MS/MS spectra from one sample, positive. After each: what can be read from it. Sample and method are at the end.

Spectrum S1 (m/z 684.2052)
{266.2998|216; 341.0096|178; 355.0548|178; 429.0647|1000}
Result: Reads as siloxane background ion. This scan alone may not settle the call. Eluted at 22.1 min.

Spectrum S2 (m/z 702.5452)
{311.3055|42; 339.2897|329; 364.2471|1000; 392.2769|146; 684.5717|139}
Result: Composition C39H77NO7P+; not identified further. Eluted at 22.1 min.

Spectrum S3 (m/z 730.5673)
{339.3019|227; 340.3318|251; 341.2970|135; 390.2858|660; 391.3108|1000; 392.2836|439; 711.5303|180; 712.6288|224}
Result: Best ion formula, uncertain: C41H79NO7P+. What was isolated is the M+2 isotope of that ion. Eluted at 22.1 min.

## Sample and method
Sample origin: Homo sapiens
Mass spectrometer: LTQ Orbitrap Velos
Sample: time: 24 h; treatment: mock infection; strain: HEK293T-ACE2; material: cells
Title: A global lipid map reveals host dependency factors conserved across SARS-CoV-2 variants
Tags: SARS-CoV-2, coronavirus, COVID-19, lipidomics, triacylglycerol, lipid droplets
